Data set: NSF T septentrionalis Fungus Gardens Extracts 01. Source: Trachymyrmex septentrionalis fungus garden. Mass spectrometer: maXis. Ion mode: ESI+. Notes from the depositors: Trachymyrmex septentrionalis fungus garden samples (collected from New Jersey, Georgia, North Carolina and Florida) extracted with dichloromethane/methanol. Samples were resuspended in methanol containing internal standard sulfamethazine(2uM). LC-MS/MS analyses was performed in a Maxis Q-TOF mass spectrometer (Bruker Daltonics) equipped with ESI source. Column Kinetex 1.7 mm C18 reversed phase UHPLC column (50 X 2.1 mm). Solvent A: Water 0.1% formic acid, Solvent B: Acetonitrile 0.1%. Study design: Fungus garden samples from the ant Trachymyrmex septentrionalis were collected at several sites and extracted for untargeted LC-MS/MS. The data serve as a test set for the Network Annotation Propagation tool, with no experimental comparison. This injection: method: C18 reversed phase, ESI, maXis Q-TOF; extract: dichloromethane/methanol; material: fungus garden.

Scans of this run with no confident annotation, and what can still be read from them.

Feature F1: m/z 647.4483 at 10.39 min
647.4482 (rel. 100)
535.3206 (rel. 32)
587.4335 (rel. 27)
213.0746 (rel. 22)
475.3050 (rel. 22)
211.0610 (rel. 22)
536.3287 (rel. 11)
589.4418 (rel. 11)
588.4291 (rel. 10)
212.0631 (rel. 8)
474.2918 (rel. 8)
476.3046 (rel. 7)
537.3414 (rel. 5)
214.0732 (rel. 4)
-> Best ion formula, uncertain: C36H64NaO8+. This scan alone may not settle the call.

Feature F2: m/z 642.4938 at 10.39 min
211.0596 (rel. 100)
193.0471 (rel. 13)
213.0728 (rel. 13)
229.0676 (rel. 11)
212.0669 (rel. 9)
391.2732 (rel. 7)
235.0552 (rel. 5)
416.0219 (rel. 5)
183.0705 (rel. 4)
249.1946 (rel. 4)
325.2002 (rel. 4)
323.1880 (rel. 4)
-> Best ion formula, uncertain: C36H68NO8+. Another ion of the same compound would help confirm this. Estimated probability 0.68.
Fragment ions: 211.0596: C10H11O5+ | 325.2002: C18H29O5+

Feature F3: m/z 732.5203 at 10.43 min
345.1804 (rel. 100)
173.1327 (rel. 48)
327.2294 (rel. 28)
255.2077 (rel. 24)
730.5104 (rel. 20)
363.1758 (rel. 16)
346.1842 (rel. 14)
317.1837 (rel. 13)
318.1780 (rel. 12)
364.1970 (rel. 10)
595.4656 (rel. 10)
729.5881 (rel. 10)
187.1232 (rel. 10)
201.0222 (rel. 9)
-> Ion formula C46H70NO6+; adduct and structure open. This scan alone may not settle the call. Some main peaks are unassigned, so the spectrum may be mixed.

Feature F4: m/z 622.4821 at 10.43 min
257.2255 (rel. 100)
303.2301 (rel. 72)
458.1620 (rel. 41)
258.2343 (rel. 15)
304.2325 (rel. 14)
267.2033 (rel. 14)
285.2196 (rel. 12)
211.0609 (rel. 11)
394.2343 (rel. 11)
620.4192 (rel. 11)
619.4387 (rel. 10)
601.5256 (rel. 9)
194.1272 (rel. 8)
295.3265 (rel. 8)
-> Best ion formula, uncertain: C40H64NO4+. Estimated probability 0.64.
Fragment ions: 257.2255: C19H29+ | 258.2343: C19H30+• | 303.2301: C20H31O2+

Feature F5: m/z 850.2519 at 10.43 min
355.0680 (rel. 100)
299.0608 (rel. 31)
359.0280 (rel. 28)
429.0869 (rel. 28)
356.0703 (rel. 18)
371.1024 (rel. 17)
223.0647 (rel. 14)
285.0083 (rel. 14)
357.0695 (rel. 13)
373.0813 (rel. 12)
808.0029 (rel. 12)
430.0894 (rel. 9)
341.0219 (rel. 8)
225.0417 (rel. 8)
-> Likely siloxane background ion. Estimated probability 0.95.

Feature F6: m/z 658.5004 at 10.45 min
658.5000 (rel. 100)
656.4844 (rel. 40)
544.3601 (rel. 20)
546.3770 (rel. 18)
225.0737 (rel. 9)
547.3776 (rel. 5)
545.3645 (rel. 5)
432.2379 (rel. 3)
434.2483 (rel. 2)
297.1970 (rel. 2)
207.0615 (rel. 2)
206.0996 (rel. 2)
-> Best ion formula, uncertain: C38H69NNaO6+. Another ion of the same compound would help confirm this.

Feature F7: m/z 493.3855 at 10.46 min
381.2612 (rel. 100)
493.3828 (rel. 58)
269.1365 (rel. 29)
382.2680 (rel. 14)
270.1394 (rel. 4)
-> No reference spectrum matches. Formula: undetermined.

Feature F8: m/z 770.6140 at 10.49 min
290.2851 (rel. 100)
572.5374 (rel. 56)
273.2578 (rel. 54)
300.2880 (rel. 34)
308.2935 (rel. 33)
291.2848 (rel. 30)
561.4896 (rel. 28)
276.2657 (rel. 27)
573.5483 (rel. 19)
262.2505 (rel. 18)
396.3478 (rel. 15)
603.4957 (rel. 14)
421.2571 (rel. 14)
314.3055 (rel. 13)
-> C44H84NO9+; most likely C44H83NO9 as [M+H]+. No structure assigned. Estimated probability 0.76.
Fragment ions: 273.2578: C20H33+ | 290.2851: C20H36N+ | 300.2880: C18H38NO2+ | 308.2935: C20H38NO+ | 314.3055: C19H40NO2+ | 396.3478: C24H46NO3+ | 421.2571: C24H37O6+ | 561.4896: C36H65O4+ | 573.5483: C38H71NO2+•
